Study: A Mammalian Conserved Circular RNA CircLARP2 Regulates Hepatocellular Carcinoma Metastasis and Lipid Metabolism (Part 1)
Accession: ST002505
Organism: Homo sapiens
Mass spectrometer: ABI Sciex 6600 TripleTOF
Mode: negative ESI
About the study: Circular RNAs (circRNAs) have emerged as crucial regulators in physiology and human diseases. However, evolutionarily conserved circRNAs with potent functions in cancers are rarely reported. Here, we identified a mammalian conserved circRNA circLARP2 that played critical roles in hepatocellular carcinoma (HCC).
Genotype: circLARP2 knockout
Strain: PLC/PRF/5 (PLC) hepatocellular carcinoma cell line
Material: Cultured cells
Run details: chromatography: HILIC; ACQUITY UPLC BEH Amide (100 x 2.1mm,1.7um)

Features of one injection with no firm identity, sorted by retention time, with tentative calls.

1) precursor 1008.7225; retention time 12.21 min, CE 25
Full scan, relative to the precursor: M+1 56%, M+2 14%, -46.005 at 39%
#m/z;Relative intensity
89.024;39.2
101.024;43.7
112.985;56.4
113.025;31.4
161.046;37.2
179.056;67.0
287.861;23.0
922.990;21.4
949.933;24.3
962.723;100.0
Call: Unassigned.

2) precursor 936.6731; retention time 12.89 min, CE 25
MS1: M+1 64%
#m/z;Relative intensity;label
127.107;9.3;
162.067;8.4;
301.900;27.0;
303.234;100.0;C20H31O2-
326.226;8.6;
329.250;22.1;C22H33O2-
365.343;32.3;C24H45O2-
482.188;9.5;
752.417;9.6;
876.661;44.8;
Call: Lipid PC 44:5 (C52H94NO8P, [M+HCOO]-); chains and positions are not fixed. This scan alone may not settle the call. Confidence 0.93.

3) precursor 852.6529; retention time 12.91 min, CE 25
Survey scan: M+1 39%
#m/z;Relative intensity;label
168.043;5.3;C4H11NO4P-
224.070;4.2;C7H15NO5P-
253.217;5.6;
279.234;7.8;C18H31O2-
281.250;100.0;C18H33O2-
307.264;5.0;
309.282;5.5;C20H37O2-
335.297;9.2;C22H39O2-
363.328;51.4;C24H43O2-
852.651;19.0;C49H91NO8P- precursor
Call: Ion formula probably C49H91NO8P-. This ion alone may not settle the call. Confidence 0.77.

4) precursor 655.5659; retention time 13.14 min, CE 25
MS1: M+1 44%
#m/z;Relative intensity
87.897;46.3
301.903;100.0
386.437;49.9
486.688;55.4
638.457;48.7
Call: Likely inorganic or metal-containing ion. Confidence 0.65.

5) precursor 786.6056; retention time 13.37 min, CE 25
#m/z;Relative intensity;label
78.958;38.4;
122.985;5.6;C2H4O4P-
168.043;100.0;C4H11NO4P-
169.046;10.7;
255.234;2.7;
281.249;4.0;C18H33O2-
309.281;8.6;C20H37O2-
337.313;4.6;
Call: C44H85NO8P-; most likely C44H86NO8P as [M-H]-. No structure assigned. Likely class: Glycerophospholipids. Confidence 0.73. The spectrum may be mixed.

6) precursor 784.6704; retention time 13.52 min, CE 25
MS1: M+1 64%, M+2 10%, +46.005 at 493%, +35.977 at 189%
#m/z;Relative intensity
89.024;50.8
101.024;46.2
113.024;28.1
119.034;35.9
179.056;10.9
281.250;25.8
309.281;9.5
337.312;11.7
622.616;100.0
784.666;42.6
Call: C46H90NO8-; most likely C46H91NO8 as [M-H]-. No structure assigned.

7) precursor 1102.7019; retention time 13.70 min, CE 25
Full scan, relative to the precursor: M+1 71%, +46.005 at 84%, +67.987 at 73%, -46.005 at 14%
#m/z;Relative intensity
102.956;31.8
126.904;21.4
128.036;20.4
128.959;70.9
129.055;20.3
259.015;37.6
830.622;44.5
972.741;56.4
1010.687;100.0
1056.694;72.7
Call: Mass differences fit CH2O2 to 1056.694.

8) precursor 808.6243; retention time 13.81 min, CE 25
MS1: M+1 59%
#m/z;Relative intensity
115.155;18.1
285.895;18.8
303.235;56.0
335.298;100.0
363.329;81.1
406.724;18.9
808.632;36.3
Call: C47H87NO7P-; most likely C47H88NO7P as [M-H]-. No structure assigned. This scan alone may not settle the call. Confidence 0.76.

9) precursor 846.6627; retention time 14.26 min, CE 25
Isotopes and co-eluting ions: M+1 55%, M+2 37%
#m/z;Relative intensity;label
89.024;14.0;C3H5O3-
101.023;7.4;
255.233;56.0;C16H31O2-
281.249;14.3;C18H33O2-
301.946;10.1;
592.466;5.5;
648.630;12.0;
786.648;45.2;
810.684;21.5;C48H92NO8- (loss of HCl)
846.662;100.0;C48H93ClNO8- precursor
Call: Likely the lipid HexCer 42:1;O2 (C48H93NO8, [M+Cl]-). This ion alone may not settle the call. Confidence 0.88.

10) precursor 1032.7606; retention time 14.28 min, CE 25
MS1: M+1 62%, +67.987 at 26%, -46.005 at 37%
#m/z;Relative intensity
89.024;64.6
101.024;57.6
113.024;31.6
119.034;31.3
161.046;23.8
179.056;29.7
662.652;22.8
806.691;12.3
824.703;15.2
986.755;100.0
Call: Composition C56H106NO15-; not identified further.

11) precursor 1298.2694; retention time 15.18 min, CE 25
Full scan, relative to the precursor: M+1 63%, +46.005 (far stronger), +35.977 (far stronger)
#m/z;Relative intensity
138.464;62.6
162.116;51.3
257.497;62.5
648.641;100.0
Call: Ion formula probably C84H165N2O6-. This ion alone may not settle the call. Much of the strong signal is not assigned to this ion.

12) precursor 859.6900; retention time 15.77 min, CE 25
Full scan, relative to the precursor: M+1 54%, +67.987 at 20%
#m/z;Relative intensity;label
78.958;5.8;
114.079;5.0;
125.883;5.0;
150.011;4.7;
152.850;4.2;
167.143;4.0;
168.043;21.2;C4H11NO4P-
255.234;5.5;C16H31O2-
502.216;5.2;
799.674;100.0;C46H92N2O6P- (loss of C2H4O2)
Call: C48H96N2O8P-; most likely C47H95N2O6P as [M+HCOO]-. No structure assigned. Confidence 0.88.

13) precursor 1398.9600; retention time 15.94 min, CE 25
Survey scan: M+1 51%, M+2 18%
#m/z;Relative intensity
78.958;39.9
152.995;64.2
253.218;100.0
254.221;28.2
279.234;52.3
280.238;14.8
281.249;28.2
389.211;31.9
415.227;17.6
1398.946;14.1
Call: Tentatively the lipid CL 68:5 (C77H140O17P2, [M-H]-). What was isolated is the M+1 isotope of that ion. Confidence 0.50.

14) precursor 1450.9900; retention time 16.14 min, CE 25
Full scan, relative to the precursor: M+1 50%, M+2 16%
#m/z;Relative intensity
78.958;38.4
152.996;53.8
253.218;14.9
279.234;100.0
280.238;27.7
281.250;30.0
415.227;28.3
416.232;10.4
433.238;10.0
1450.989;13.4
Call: Ion formula probably C81H143O17P2-. What was isolated is the M+1 isotope of that ion. Confidence 0.70.

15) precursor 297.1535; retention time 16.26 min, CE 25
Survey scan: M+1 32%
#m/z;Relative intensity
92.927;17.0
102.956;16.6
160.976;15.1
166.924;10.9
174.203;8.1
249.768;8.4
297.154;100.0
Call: Likely inorganic or metal-containing ion. Confidence 0.80.

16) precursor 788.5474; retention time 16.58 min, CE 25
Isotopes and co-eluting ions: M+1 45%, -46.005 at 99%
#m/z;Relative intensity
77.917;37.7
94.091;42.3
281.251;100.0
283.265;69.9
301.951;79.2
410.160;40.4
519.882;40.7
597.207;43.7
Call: Ion formula probably C42H79NO10P-. Much of the strong signal is not assigned to this ion.

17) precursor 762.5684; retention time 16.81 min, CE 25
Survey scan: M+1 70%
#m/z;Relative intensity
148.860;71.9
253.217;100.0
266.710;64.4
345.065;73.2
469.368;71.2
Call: Ion formula probably C41H81NO9P-.

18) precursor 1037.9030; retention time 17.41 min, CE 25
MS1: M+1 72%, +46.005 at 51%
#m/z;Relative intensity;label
78.958;27.6;
168.043;60.2;C4H11NO4P-
217.803;3.8;
255.234;18.9;C16H31O2-
283.265;93.5;C18H35O2-
753.630;100.0;C44H86N2O5P-
753.779;6.1;
771.639;4.1;C44H88N2O6P-
781.667;22.2;
1037.902;93.8;C62H122N2O7P- precursor
Call: Ion formula probably C62H122N2O7P-. This ion alone may not settle the call. Confidence 0.59.

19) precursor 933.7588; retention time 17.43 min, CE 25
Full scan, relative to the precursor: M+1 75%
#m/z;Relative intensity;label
132.118;82.0;
411.306;90.7;C31H39-
713.574;93.1;C45H77O6-
846.836;100.0;
Call: Ion formula probably C60H101O7-. Confidence 0.62.

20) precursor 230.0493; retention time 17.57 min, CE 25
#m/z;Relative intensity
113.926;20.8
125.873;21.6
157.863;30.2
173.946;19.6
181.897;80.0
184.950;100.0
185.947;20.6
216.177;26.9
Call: Likely inorganic or metal-containing ion. Confidence 0.80. The spectrum may be mixed.

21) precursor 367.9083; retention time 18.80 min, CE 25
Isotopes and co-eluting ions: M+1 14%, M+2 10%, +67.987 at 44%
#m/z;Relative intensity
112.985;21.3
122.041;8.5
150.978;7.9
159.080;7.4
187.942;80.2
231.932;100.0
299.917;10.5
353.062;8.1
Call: Likely inorganic or metal-containing ion. Confidence 0.80.

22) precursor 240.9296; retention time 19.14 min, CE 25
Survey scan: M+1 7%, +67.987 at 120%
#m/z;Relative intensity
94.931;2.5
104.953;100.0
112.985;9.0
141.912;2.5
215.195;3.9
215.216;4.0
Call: Likely inorganic or metal-containing ion. Confidence 0.65.

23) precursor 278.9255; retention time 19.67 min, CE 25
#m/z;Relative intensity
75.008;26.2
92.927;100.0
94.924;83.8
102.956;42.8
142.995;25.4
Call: Likely inorganic or metal-containing ion. Confidence 0.80. The spectrum may be mixed.

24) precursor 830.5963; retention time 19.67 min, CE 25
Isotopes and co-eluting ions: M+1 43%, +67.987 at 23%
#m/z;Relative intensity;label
99.470;13.1;
268.754;11.9;
281.250;100.0;C18H33O2-
330.040;12.3;C12H13NO8P-
Call: Tentatively the lipid PC 36:2 (C44H84NO8P, [M+HCOO]-). This scan alone may not settle the call. Confidence 0.69.

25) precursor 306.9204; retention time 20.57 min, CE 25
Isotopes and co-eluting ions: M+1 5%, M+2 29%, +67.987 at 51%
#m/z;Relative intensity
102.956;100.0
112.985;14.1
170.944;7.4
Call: Likely inorganic or metal-containing ion. Confidence 0.80.

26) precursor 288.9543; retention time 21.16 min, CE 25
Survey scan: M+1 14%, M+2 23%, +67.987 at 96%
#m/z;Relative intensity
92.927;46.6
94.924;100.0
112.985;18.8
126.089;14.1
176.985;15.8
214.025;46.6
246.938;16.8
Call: Likely inorganic or metal-containing ion. Confidence 0.80.

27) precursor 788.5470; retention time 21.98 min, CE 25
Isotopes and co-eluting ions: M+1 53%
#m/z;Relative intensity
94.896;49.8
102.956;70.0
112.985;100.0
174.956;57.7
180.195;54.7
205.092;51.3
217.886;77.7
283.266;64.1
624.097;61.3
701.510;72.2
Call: Ion formula probably C42H79NO10P-. Much of the strong signal is not assigned to this ion.

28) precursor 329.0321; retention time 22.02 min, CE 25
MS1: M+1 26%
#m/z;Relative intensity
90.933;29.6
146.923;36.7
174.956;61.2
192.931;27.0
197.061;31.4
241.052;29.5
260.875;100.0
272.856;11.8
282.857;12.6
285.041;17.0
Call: C16H9O8-; most likely C16H10O8 as [M-H]-. No structure assigned. Much of the strong signal is not assigned to this ion.

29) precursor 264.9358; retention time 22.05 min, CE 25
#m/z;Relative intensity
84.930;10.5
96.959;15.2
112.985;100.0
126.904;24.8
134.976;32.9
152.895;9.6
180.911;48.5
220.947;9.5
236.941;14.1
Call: Likely inorganic or metal-containing ion. Confidence 0.80. The spectrum may be mixed.

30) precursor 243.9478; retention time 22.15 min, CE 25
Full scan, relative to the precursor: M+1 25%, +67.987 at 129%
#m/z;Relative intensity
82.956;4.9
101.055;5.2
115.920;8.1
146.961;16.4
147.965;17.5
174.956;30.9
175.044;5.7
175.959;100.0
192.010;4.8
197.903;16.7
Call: Likely inorganic or metal-containing ion. Confidence 0.80.

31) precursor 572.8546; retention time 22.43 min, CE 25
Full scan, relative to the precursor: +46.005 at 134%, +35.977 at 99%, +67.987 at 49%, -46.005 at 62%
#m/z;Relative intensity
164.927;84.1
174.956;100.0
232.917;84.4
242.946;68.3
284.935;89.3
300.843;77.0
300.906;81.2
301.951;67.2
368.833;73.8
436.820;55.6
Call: Likely inorganic or metal-containing ion. Confidence 0.80.

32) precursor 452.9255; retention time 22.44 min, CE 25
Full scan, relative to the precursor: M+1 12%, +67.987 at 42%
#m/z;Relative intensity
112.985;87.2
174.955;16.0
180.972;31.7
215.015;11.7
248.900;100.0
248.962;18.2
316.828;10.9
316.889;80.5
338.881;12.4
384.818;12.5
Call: Likely inorganic or metal-containing ion. Confidence 0.80.

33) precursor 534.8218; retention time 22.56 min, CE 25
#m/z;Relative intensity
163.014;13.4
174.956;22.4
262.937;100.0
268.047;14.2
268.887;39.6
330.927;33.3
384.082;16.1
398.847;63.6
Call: Likely inorganic or metal-containing ion. Confidence 0.65.

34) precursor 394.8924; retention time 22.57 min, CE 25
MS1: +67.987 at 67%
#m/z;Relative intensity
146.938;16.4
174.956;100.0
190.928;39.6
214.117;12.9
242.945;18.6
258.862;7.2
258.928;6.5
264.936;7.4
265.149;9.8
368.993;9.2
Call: Likely inorganic or metal-containing ion. Confidence 0.80.
